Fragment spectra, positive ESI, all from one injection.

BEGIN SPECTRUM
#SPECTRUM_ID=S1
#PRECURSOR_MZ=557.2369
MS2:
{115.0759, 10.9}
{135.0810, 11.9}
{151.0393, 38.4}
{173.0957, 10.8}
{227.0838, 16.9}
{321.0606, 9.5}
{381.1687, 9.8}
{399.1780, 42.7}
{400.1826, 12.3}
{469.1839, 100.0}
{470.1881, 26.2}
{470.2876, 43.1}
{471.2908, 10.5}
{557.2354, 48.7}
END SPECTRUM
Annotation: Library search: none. No formula scored well. Fragments with one fitting formula: 135.0810 C9H11O+, 115.0759 C6H11O2+. Retention time: 7.1 min.

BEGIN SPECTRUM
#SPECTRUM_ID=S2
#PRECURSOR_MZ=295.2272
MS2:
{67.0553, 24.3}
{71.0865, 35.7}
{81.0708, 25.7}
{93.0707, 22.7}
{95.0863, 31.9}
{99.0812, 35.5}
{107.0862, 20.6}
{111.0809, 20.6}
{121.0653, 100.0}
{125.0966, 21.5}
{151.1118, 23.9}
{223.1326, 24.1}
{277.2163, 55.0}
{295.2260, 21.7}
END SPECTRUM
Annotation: Likely formula C18H30O3 ([M+H]+, ion C18H31O3+). Retention time: 7.2 min.
Peak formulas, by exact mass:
- 295.2260 C18H31O3+ precursor
- 277.2163 C18H29O2+ loss of H2O
- 223.1326 C13H19O3+ loss of C5H12
- 151.1118 C10H15O+
- 125.0966 C8H13O+
- 121.0653 C8H9O+
- 111.0809 C7H11O+
- 107.0862 C8H11+
- 99.0812 C6H11O+
- 95.0863 C7H11+
- 93.0707 C7H9+
- 81.0708 C6H9+
- 71.0865 C5H11+
- 67.0553 C5H7+

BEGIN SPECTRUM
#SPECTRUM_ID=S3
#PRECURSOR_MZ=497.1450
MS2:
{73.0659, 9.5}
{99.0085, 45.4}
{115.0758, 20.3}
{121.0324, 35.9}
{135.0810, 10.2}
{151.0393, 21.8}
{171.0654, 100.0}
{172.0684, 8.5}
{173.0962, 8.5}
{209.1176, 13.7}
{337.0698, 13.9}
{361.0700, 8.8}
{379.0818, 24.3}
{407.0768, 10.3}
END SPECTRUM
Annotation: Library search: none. No formula scored well. Fragments with one fitting formula: 135.0810 C9H11O+, 115.0758 C6H11O2+, 99.0085 C4H3O3+. Retention time: 7.2 min.

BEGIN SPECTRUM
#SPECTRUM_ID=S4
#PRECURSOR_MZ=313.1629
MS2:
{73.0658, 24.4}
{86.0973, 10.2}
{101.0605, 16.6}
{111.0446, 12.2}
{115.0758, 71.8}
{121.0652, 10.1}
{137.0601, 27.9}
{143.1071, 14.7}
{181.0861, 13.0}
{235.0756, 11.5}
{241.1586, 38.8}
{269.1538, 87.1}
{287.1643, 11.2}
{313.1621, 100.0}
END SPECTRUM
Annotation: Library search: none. No formula scored well. Fragments with one fitting formula: 143.1071 C8H15O2+, 121.0652 C8H9O+, 115.0758 C6H11O2+, 111.0446 C6H7O2+, 101.0605 C5H9O2+, 86.0973 C5H12N+. Retention time: 7.2 min.

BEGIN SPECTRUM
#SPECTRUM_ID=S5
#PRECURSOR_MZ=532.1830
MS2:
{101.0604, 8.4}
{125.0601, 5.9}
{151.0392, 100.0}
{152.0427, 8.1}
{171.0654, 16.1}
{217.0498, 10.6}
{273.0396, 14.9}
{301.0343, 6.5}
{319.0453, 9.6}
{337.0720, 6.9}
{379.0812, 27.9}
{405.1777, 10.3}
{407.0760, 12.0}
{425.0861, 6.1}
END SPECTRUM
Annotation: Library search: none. No formula scored well. Fragments with one fitting formula: 125.0601 C7H9O2+, 101.0604 C5H9O2+. Retention time: 7.2 min.

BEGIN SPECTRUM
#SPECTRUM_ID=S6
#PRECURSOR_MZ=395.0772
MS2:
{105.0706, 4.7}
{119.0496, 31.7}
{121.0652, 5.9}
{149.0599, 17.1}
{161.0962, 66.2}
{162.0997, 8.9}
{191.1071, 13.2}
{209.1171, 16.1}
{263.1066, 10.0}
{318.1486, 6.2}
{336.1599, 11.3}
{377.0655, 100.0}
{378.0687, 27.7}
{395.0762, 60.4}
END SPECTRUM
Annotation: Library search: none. Ranked ion formulas (unconfirmed): C21H15O8+, score 0.72. Under C21H15O8+: peaks explained: 377.0655 C21H13O7+, 263.1066 C18H15O2+, 149.0599 C9H9O2+, 119.0496 C8H7O+. Retention time: 7.2 min.

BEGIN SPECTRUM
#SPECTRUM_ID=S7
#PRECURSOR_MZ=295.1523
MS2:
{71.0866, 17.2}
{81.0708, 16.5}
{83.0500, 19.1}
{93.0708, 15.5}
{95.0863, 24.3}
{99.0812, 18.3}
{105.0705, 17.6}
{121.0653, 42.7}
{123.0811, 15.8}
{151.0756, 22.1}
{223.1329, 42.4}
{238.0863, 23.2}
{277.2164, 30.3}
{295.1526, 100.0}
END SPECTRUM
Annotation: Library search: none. No formula scored well. Fragments with one fitting formula: 123.0811 C8H11O+, 105.0705 C8H9+, 99.0812 C6H11O+, 95.0863 C7H11+, 93.0708 C7H9+, 83.0500 C5H7O+, 81.0708 C6H9+. Retention time: 7.2 min.

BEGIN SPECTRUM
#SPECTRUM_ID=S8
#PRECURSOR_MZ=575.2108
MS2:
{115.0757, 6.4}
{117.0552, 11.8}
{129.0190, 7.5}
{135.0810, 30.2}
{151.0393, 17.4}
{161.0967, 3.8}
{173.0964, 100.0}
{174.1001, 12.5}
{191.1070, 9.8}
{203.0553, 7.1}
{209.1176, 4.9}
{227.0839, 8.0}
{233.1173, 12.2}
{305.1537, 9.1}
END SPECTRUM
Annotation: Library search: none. No formula scored well. Fragments with one fitting formula: 135.0810 C9H11O+, 129.0190 C5H5O4+, 117.0552 C5H9O3+, 115.0757 C6H11O2+. Retention time: 7.3 min.

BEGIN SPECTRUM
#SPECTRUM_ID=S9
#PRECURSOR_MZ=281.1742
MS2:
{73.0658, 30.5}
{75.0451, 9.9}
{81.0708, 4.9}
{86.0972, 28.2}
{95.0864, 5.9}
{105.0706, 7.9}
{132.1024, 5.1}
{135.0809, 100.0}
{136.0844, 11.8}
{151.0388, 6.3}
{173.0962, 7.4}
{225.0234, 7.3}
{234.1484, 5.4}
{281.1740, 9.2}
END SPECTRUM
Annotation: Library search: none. No formula scored well. Fragments with one fitting formula: 135.0809 C9H11O+, 132.1024 C6H14NO2+, 105.0706 C8H9+, 95.0864 C7H11+, 86.0972 C5H12N+, 75.0451 C3H7O2+. Possible markers: 86.0972 (leucine or isoleucine immonium). Retention time: 7.4 min.

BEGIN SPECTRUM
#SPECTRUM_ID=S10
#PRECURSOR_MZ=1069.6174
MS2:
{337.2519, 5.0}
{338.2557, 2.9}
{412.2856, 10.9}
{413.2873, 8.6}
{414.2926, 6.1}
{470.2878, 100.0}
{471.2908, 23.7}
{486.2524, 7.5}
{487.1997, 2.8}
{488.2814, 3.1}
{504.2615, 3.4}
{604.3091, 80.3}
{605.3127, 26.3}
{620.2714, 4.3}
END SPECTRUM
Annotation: Tentative composition C56H90N2NaO16+. Another ion of the same compound would help confirm this. Retention time: 7.4 min.
Peak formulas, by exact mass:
- 604.3091 C30H47NNaO10+
- 412.2856 C26H38NO3+

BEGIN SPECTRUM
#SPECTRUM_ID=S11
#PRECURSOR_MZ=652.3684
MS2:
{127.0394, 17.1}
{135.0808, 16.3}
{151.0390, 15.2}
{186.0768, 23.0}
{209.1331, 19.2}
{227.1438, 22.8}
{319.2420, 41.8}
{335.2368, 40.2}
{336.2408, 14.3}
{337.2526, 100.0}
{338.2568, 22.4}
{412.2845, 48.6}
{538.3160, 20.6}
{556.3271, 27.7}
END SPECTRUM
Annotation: Tentative composition C34H54NO11+. Retention time: 7.5 min.
Peak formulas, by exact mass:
- 556.3271 C32H46NO7+ loss of C2H8O4
- 538.3160 C32H44NO6+
- 412.2845 C26H38NO3+
- 337.2526 C24H33O+
- 335.2368 C24H31O+
- 319.2420 C24H31+
- 227.1438 C16H19O+
- 209.1331 C16H17+
- 186.0768 C8H12NO4+
- 151.0390 C8H7O3+
- 135.0808 C9H11O+
- 127.0394 C6H7O3+

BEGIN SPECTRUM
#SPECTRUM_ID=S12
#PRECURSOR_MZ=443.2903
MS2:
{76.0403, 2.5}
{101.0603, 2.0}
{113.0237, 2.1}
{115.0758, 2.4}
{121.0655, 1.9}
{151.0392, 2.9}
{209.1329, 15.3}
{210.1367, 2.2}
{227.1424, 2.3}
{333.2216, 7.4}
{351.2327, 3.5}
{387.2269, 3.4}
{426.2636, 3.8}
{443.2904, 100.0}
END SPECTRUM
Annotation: Tentative composition C26H39N2O4+. Retention time: 7.5 min.
Peak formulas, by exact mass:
- 443.2904 C26H39N2O4+ precursor
- 426.2636 C26H36NO4+ loss of NH3
- 351.2327 C24H31O2+ loss of C2H8N2O2
- 333.2216 C24H29O+
- 209.1329 C16H17+
- 151.0392 C8H7O3+
- 121.0655 C8H9O+
- 115.0758 C6H11O2+
- 113.0237 C5H5O3+
- 101.0603 C5H9O2+
- 76.0403 C2H6NO2+

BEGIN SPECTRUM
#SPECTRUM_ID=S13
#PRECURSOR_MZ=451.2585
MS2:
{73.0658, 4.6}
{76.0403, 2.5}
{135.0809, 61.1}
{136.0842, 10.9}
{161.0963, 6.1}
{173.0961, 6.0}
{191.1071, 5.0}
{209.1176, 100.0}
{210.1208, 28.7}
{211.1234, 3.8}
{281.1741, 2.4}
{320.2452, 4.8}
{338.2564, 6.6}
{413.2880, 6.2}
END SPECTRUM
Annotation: Tentative composition C27H35N2O4+. Retention time: 7.6 min.
Peak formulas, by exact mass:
- 209.1176 C12H17O3+
- 191.1071 C12H15O2+
- 173.0961 C12H13O+
- 161.0963 C11H13O+
- 135.0809 C9H11O+
- 73.0658 C4H9O+

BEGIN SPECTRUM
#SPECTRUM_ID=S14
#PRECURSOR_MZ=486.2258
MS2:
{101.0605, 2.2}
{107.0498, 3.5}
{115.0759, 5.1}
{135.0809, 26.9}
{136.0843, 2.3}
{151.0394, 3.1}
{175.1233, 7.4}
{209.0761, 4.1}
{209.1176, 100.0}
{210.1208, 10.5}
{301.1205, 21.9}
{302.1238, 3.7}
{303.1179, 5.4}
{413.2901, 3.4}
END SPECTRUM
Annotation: Tentative composition C24H37ClNO7+. Retention time: 7.7 min.
Peak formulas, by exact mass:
- 301.1205 C15H22ClO4+
- 209.1176 C12H17O3+
- 135.0809 C9H11O+
- 115.0759 C6H11O2+

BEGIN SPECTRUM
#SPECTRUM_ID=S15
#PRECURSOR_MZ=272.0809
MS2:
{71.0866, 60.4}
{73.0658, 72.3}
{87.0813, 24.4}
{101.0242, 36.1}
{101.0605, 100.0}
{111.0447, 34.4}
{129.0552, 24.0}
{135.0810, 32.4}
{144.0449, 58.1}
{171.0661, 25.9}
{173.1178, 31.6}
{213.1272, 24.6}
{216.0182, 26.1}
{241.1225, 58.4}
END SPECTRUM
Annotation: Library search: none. No formula scored well. Neutral losses: C4H8 to 216.0182. Fragments with one fitting formula: 135.0810 C9H11O+, 129.0552 C6H9O3+, 111.0447 C6H7O2+, 101.0605 C5H9O2+, 101.0242 C4H5O3+, 87.0813 C5H11O+. Retention time: 7.7 min.

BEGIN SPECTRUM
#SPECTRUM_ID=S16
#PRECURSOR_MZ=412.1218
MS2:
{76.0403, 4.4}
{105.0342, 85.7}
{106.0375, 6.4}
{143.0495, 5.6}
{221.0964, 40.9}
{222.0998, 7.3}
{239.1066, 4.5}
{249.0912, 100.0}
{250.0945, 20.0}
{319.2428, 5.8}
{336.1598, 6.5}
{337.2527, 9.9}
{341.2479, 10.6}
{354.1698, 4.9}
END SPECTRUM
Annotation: Tentative composition C22H22NO5S+. Retention time: 7.7 min.
Peak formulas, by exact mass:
- 336.1598 C21H22NO3+ loss of CO2S
- 249.0912 C17H13O2+
- 239.1066 C16H15O2+
- 221.0964 C16H13O+
- 143.0495 C10H7O+
- 105.0342 C7H5O+
- 76.0403 C2H6NO2+

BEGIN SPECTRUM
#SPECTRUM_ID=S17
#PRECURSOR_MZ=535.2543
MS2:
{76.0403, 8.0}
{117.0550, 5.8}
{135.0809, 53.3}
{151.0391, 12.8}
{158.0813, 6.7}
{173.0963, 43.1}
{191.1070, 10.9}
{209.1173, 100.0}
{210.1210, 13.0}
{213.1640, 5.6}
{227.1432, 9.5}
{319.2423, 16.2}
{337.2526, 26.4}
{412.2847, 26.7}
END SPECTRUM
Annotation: Tentative composition C28H39O10+. Retention time: 7.8 min.
Peak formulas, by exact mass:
- 337.2526 C24H33O+
- 319.2423 C24H31+
- 227.1432 C16H19O+
- 213.1640 C16H21+
- 209.1173 C12H17O3+
- 191.1070 C12H15O2+
- 173.0963 C12H13O+
- 151.0391 C8H7O3+
- 135.0809 C9H11O+
- 117.0550 C5H9O3+

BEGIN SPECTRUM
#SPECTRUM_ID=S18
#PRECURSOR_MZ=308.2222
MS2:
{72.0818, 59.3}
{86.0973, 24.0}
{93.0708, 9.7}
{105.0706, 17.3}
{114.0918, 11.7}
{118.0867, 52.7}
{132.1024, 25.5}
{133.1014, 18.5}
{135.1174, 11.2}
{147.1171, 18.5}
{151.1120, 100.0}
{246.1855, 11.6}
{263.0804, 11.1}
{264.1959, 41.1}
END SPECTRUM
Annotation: Likely formula C18H29NO3 ([M+H]+, ion C18H30NO3+). Likely class: Carboxylic acids and derivatives. Retention time: 7.8 min.
Peak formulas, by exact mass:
- 264.1959 C16H26NO2+ loss of C2H4O
- 246.1855 C16H24NO+ loss of C2H6O2
- 151.1120 C10H15O+
- 147.1171 C11H15+
- 135.1174 C10H15+
- 133.1014 C10H13+
- 132.1024 C6H14NO2+
- 118.0867 C5H12NO2+
- 114.0918 C6H12NO+
- 105.0706 C8H9+
- 93.0708 C7H9+
- 86.0973 C5H12N+
- 72.0818 C4H10N+

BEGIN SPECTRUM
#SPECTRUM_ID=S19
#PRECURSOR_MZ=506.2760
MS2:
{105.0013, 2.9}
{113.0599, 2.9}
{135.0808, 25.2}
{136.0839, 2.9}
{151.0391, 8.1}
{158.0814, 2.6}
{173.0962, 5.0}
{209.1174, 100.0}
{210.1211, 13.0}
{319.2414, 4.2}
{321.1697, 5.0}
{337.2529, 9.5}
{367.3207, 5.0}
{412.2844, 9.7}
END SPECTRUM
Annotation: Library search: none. No formula scored well. Fragments with one fitting formula: 135.0808 C9H11O+. Retention time: 7.9 min.

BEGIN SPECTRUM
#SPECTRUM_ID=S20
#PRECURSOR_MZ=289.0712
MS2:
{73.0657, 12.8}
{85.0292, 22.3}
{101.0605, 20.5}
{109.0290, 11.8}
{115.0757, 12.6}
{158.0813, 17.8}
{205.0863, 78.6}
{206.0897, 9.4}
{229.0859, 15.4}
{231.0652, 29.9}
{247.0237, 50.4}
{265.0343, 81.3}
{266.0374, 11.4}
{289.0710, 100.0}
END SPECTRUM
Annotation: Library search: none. No formula scored well. Fragments with one fitting formula: 109.0290 C6H5O2+, 101.0605 C5H9O2+, 85.0292 C4H5O2+, 73.0657 C4H9O+. Retention time: 7.9 min.

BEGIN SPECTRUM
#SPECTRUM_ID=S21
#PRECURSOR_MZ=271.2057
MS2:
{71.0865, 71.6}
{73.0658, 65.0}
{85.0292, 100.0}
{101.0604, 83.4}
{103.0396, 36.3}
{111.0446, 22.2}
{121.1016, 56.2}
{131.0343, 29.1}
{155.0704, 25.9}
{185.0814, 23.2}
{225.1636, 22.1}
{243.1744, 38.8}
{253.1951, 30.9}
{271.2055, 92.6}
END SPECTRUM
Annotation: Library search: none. No formula scored well. Neutral losses: H2O to 253.1951, C2H4 to 243.1744, C2H6O to 225.1636. Fragments with one fitting formula: 121.1016 C9H13+, 73.0658 C4H9O+, 71.0865 C5H11+. Retention time: 8.1 min.

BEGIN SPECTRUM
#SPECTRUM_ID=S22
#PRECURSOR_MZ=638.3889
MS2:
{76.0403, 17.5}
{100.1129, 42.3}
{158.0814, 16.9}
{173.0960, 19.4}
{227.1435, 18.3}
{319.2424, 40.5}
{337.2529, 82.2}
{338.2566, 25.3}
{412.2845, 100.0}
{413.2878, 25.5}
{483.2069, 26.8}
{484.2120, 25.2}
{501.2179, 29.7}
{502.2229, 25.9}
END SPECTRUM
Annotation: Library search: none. No formula scored well. Fragments with one fitting formula: 100.1129 C6H14N+, 76.0403 C2H6NO2+. Retention time: 8.1 min.

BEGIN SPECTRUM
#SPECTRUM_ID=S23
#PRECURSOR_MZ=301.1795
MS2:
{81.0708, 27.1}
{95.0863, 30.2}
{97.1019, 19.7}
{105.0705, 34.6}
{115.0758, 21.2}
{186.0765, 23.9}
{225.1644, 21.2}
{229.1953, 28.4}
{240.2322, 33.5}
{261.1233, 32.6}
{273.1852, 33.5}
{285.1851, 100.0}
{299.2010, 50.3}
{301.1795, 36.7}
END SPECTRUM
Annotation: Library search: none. No formula scored well. Neutral losses: CO to 273.1852. Fragments with one fitting formula: 115.0758 C6H11O2+, 105.0705 C8H9+, 97.1019 C7H13+, 95.0863 C7H11+, 81.0708 C6H9+. Retention time: 8.2 min.

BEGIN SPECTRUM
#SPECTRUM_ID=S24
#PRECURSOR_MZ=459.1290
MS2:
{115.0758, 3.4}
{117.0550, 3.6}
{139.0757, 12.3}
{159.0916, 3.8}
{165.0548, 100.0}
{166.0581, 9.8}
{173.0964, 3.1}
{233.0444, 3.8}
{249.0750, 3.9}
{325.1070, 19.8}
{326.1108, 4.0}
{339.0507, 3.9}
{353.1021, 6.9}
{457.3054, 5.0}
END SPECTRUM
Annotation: Likely formula C23H22O10 ([M+H]+, ion C23H23O10+). Retention time: 8.3 min.
Peak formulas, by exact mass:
- 353.1021 C20H17O6+
- 325.1070 C19H17O5+
- 165.0548 C9H9O3+
- 139.0757 C8H11O2+

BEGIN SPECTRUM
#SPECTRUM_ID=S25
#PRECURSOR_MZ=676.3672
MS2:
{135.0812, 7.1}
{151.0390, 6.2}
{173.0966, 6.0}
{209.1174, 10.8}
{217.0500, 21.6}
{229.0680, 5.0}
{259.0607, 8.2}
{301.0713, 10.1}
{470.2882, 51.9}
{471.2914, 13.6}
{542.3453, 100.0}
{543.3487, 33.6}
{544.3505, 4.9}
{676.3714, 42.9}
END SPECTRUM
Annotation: Likely formula C34H55NO11 ([M+Na]+, ion C34H55NNaO11+). Likely class: Steroids and steroid derivatives. Another ion of the same compound would help confirm this. Retention time: 8.3 min.
Peak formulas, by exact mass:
- 676.3714 C34H55NNaO11+ precursor
- 542.3453 C30H49NNaO6+
- 470.2882 C26H41NNaO5+
- 301.0713 C16H13O6+
- 259.0607 C14H11O5+
- 229.0680 C8H14NaO6+
- 217.0500 C12H9O4+
- 209.1174 C12H17O3+
- 173.0966 C12H13O+
- 151.0390 C8H7O3+
- 135.0812 C9H11O+

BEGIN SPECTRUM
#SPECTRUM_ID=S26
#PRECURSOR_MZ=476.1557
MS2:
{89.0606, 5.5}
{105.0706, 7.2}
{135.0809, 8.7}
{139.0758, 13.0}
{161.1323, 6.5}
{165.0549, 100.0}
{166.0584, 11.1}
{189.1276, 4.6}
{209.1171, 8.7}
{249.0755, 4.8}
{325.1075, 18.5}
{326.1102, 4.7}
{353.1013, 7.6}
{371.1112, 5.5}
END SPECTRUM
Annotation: Tentative composition C23H26NO10+. Another ion of the same compound would help confirm this. Retention time: 8.3 min.
Peak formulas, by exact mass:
- 353.1013 C20H17O6+
- 325.1075 C19H17O5+
- 249.0755 C13H13O5+
- 209.1171 C12H17O3+
- 189.1276 C13H17O+
- 165.0549 C9H9O3+
- 161.1323 C12H17+
- 139.0758 C8H11O2+
- 135.0809 C9H11O+
- 105.0706 C8H9+
- 89.0606 C4H9O2+

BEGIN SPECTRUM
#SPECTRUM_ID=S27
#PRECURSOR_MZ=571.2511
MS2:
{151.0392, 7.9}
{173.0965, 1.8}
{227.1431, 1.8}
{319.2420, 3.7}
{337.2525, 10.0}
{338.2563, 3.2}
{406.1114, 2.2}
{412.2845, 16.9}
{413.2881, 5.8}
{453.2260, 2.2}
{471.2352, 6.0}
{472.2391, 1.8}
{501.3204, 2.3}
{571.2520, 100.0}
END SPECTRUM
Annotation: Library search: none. Ranked ion formulas (unconfirmed): C25H40N4O9P+, score 0.09. Retention time: 8.3 min.

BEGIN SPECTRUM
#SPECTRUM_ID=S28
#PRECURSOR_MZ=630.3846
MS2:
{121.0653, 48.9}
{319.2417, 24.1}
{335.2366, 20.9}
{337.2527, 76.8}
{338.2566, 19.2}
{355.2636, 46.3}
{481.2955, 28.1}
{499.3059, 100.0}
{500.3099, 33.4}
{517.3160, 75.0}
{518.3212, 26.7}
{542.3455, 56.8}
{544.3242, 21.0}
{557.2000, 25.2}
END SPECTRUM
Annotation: Tentative composition C32H56NO11+. Retention time: 8.4 min.
Peak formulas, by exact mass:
- 544.3242 C28H48O10+•
- 542.3455 C29H50O9+•
- 517.3160 C30H45O7+
- 499.3059 C30H43O6+
- 481.2955 C30H41O5+
- 337.2527 C24H33O+
- 335.2366 C24H31O+
- 319.2417 C24H31+
- 121.0653 C8H9O+

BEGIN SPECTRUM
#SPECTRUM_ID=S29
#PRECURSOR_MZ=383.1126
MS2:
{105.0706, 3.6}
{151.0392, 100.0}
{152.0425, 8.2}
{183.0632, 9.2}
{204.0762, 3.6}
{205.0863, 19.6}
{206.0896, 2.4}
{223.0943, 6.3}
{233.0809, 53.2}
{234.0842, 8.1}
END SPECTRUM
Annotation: Likely formula C21H18O7 ([M+H]+, ion C21H19O7+). Retention time: 8.4 min.
Peak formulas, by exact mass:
- 233.0809 C13H13O4+
- 205.0863 C12H13O3+
- 151.0392 C8H7O3+
Structure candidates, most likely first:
- mitorubrin, CC=CC1=CC2=CC(=O)C(C)(OC(=O)c3c(C)cc(O)cc3O)C(=O)C2=CO1 as [M+H]+ (0.32)
- Talaraculone F, Cc1cc(O)cc(O)c1C(=O)OC1C2=COC(C=CCO)=CC2=CC(=O)C1(C)O as [M+H-H2O]+ (0.06)
- Purpurquinone C, CC=CC1=CC2=CC(=O)C(C)(OC(=O)c3c(C)cc(O)cc3O)C(=O)C2(O)CO1 as [M+H-H2O]+ (0.05)
- something else (0.57)

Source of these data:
Source: Fusarium fujikuroi
MS platform: Q Exactive
Run details: medium: low-nitrogen ICI medium (6 mM NH4NO3); treatment: conditioned medium of R. solanacearum GMI1000 (ralsolamycin producer); material: culture extract
Data set: Fusarium
Repository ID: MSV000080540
